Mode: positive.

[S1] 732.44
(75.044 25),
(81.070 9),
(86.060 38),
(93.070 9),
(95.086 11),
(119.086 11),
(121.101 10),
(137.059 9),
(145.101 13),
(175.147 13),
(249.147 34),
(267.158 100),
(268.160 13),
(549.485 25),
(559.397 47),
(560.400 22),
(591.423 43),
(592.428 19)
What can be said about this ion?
By mass alone: 121.101 C9H13+, 119.086 C9H11+, 95.086 C7H11+, 93.070 C7H9+, 86.060 C4H8NO+, 81.070 C6H9+, 75.044 C3H7O2+. It comes off at 15.9 min.

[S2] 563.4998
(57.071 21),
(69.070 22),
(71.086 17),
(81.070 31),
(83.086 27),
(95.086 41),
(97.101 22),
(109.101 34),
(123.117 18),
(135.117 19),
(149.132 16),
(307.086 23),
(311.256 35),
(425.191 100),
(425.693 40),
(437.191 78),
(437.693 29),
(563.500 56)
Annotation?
By mass alone: 135.117 C10H15+, 123.117 C9H15+, 109.101 C8H13+, 97.101 C7H13+, 95.086 C7H11+, 83.086 C6H11+, 81.070 C6H9+, 71.086 C5H11+, 69.070 C5H9+, 57.071 C4H9+. It comes off at 15.9 min.

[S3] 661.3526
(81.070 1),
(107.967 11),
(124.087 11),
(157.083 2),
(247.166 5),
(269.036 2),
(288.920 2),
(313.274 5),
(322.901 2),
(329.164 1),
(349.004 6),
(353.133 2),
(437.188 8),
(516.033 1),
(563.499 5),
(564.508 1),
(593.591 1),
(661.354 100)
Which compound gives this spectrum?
By mass alone: 124.087 C6H10N3+, 81.070 C6H9+. It comes off at 15.6 min.

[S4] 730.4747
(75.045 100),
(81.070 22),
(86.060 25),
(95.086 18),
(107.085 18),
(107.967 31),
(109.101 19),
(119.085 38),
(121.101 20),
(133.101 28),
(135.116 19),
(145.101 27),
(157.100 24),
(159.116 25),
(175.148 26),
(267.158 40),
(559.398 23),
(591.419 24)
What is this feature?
By mass alone: 145.101 C11H13+, 121.101 C9H13+, 119.085 C9H11+, 109.101 C8H13+, 107.085 C8H11+, 95.086 C7H11+, 86.060 C4H8NO+, 81.070 C6H9+, 75.045 C3H7O2+. It comes off at 15.7 min.

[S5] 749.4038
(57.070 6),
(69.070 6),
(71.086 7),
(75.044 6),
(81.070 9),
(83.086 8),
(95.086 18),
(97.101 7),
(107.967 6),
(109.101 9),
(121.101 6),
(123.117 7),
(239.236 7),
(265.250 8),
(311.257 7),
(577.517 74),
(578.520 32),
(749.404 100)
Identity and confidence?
By mass alone: 123.117 C9H15+, 109.101 C8H13+, 97.101 C7H13+, 95.086 C7H11+, 83.086 C6H11+, 81.070 C6H9+, 75.044 C3H7O2+, 71.086 C5H11+, 69.070 C5H9+, 57.070 C4H9+. It comes off at 15.4 min.

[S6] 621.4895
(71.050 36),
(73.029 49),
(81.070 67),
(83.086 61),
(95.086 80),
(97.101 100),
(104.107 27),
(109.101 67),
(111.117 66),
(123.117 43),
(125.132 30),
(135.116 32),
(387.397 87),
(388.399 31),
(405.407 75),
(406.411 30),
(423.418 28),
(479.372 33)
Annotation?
By mass alone: 135.116 C10H15+, 125.132 C9H17+, 123.117 C9H15+, 111.117 C8H15+, 109.101 C8H13+, 104.107 C5H14NO+, 97.101 C7H13+, 95.086 C7H11+, 83.086 C6H11+, 81.070 C6H9+, 73.029 C3H5O2+, 71.050 C4H7O+. Commonly read as 104.107 (choline), though other structures fit. It comes off at 15.8 min.

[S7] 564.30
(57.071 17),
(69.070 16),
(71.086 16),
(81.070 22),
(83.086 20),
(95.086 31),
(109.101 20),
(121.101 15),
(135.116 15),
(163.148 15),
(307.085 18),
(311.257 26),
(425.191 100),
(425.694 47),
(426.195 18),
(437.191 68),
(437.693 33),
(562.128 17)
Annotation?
By mass alone: 121.101 C9H13+, 109.101 C8H13+, 95.086 C7H11+, 83.086 C6H11+, 81.070 C6H9+, 71.086 C5H11+, 69.070 C5H9+, 57.071 C4H9+. It comes off at 15.7 min.

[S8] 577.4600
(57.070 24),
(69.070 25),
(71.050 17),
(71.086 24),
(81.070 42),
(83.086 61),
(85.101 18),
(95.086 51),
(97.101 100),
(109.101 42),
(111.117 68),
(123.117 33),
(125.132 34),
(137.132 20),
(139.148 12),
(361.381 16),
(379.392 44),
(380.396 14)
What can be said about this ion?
By mass alone: 125.132 C9H17+, 123.117 C9H15+, 111.117 C8H15+, 109.101 C8H13+, 97.101 C7H13+, 95.086 C7H11+, 85.101 C6H13+, 83.086 C6H11+, 81.070 C6H9+, 71.086 C5H11+, 71.050 C4H7O+, 69.070 C5H9+, 57.070 C4H9+. It comes off at 15.8 min.

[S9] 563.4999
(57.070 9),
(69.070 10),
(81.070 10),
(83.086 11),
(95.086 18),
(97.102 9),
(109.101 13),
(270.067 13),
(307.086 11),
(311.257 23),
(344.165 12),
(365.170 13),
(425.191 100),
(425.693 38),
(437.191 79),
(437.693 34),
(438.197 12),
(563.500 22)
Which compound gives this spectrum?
By mass alone: 109.101 C8H13+, 97.102 C7H13+, 95.086 C7H11+, 83.086 C6H11+, 81.070 C6H9+, 69.070 C5H9+, 57.070 C4H9+. It comes off at 15.5 min.

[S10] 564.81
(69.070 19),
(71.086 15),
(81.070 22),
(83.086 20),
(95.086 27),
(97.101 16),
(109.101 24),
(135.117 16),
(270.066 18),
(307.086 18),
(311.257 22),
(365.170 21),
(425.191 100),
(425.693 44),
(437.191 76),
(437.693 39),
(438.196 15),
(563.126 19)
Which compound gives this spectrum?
By mass alone: 135.117 C10H15+, 109.101 C8H13+, 97.101 C7H13+, 95.086 C7H11+, 83.086 C6H11+, 81.070 C6H9+, 71.086 C5H11+, 69.070 C5H9+. It comes off at 15.7 min.

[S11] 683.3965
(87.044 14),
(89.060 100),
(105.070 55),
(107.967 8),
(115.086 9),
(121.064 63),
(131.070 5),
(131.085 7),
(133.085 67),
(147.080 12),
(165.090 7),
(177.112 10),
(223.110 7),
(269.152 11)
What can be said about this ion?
By mass alone: 131.085 C10H11+, 115.086 C5H11N2O+, 105.070 C8H9+, 89.060 C4H9O2+, 87.044 C4H7O2+. Commonly read as 89.060 (polyethylene glycol unit), though other structures fit. It comes off at 15.3 min.

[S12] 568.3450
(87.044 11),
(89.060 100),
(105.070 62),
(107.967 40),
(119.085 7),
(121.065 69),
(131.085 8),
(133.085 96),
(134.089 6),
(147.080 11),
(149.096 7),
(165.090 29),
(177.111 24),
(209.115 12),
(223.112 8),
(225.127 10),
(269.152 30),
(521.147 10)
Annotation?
By mass alone: 119.085 C9H11+, 105.070 C8H9+, 89.060 C4H9O2+, 87.044 C4H7O2+. Commonly read as 89.060 (polyethylene glycol unit), though other structures fit. It comes off at 15.5 min.

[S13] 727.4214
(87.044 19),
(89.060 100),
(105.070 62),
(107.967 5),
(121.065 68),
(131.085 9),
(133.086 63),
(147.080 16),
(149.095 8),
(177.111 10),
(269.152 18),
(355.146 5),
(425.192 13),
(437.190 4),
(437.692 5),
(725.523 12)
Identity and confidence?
By mass alone: 131.085 C10H11+, 105.070 C8H9+, 89.060 C4H9O2+, 87.044 C4H7O2+. Commonly read as 89.060 (polyethylene glycol unit), though other structures fit. It comes off at 15.3 min.

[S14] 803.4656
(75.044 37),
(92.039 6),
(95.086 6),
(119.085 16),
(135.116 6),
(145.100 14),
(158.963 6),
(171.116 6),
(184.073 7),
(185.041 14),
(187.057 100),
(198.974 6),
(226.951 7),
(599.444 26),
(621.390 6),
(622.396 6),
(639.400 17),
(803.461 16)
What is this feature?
By mass alone: 119.085 C9H11+, 95.086 C7H11+, 75.044 C3H7O2+. It comes off at 15.9 min.

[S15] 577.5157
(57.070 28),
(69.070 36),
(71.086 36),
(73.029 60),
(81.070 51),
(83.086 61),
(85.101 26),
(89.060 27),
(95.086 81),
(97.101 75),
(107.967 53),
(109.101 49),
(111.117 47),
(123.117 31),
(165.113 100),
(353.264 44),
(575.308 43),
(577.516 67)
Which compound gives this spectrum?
By mass alone: 123.117 C9H15+, 111.117 C8H15+, 109.101 C8H13+, 97.101 C7H13+, 95.086 C7H11+, 89.060 C4H9O2+, 85.101 C6H13+, 83.086 C6H11+, 81.070 C6H9+, 73.029 C3H5O2+, 71.086 C5H11+, 69.070 C5H9+, 57.070 C4H9+. Commonly read as 89.060 (polyethylene glycol unit), though other structures fit. It comes off at 15.5 min.

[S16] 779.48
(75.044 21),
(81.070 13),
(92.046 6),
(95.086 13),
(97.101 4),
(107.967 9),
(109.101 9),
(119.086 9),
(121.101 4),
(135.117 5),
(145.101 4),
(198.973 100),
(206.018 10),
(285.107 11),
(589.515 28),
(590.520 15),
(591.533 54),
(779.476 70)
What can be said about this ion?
By mass alone: 119.086 C9H11+, 109.101 C8H13+, 95.086 C7H11+, 81.070 C6H9+, 75.044 C3H7O2+. It comes off at 15.7 min.

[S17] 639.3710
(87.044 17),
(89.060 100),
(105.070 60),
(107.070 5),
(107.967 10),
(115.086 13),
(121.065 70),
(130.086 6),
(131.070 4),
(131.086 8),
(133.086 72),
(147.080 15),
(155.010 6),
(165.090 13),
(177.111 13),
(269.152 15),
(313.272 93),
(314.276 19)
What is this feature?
By mass alone: 131.086 C10H11+, 115.086 C5H11N2O+, 105.070 C8H9+, 89.060 C4H9O2+, 87.044 C4H7O2+. Commonly read as 89.060 (polyethylene glycol unit), though other structures fit. It comes off at 15.4 min.

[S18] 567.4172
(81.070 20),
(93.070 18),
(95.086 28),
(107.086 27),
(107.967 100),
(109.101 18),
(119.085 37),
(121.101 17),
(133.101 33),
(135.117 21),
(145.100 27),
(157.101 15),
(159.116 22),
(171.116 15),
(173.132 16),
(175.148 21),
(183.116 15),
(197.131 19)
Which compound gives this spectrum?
By mass alone: 135.117 C10H15+, 119.085 C9H11+, 109.101 C8H13+, 107.086 C8H11+, 95.086 C7H11+, 93.070 C7H9+, 81.070 C6H9+. It comes off at 15.9 min.

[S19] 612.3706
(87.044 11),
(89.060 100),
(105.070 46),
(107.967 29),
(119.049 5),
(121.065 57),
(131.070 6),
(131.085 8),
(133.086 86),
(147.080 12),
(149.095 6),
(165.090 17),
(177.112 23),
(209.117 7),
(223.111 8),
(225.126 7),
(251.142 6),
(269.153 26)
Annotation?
By mass alone: 131.085 C10H11+, 105.070 C8H9+, 89.060 C4H9O2+, 87.044 C4H7O2+. Commonly read as 89.060 (polyethylene glycol unit), though other structures fit. It comes off at 15.4 min.

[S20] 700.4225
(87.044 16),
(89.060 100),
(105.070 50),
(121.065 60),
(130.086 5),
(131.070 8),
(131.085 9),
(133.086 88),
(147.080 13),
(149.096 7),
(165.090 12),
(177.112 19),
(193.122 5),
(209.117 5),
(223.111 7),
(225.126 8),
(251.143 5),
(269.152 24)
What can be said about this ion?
By mass alone: 105.070 C8H9+, 89.060 C4H9O2+, 87.044 C4H7O2+. Commonly read as 89.060 (polyethylene glycol unit), though other structures fit. It comes off at 15.3 min.

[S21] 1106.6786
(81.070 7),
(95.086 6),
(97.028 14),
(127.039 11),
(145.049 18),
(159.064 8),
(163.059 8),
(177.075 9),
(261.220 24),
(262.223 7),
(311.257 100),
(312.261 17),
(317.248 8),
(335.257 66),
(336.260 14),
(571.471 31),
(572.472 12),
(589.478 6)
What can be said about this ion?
By mass alone: 95.086 C7H11+, 81.070 C6H9+. It comes off at 15.6 min.

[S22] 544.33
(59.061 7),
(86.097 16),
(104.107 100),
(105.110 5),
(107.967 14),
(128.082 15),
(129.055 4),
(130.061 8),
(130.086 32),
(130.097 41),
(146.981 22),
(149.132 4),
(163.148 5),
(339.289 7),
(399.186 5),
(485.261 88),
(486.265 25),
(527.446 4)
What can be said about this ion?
By mass alone: 130.097 C5H12N3O+, 128.082 C5H10N3O+, 104.107 C5H14NO+, 86.097 C5H12N+, 59.061 C2H7N2+. Commonly read as 104.107 (choline), 86.097 (leucine or isoleucine immonium), though other structures fit. It comes off at 15.6 min.

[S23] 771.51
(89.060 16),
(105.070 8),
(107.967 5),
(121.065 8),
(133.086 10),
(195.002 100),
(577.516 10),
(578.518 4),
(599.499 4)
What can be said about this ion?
By mass alone: 105.070 C8H9+, 89.060 C4H9O2+. Commonly read as 89.060 (polyethylene glycol unit), though other structures fit. It comes off at 15.2 min.

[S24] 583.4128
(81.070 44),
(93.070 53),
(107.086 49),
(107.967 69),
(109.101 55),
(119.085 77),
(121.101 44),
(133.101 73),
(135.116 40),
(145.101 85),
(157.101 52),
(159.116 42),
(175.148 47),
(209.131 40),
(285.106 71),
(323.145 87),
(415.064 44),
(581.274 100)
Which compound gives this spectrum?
By mass alone: 135.116 C10H15+, 133.101 C10H13+, 121.101 C9H13+, 119.085 C9H11+, 109.101 C8H13+, 107.086 C8H11+, 93.070 C7H9+, 81.070 C6H9+. It comes off at 15.7 min.

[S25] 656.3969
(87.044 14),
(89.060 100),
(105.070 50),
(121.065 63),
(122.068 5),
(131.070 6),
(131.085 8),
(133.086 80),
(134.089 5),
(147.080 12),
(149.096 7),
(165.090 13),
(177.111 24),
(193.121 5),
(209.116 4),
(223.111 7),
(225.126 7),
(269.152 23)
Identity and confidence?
By mass alone: 105.070 C8H9+, 89.060 C4H9O2+, 87.044 C4H7O2+. Commonly read as 89.060 (polyethylene glycol unit), though other structures fit. It comes off at 15.4 min.

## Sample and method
Sample origin: Nostoc punctiforme
Instrument: Q Exactive
Preparation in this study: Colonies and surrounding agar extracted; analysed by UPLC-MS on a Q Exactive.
This injection: strain: ATCC 29133 (PCC 73102); genotype: pks2 knockout; extract: agar surrounding colonies
Title: Nostoc punctiforme ATCC 29133
Accession: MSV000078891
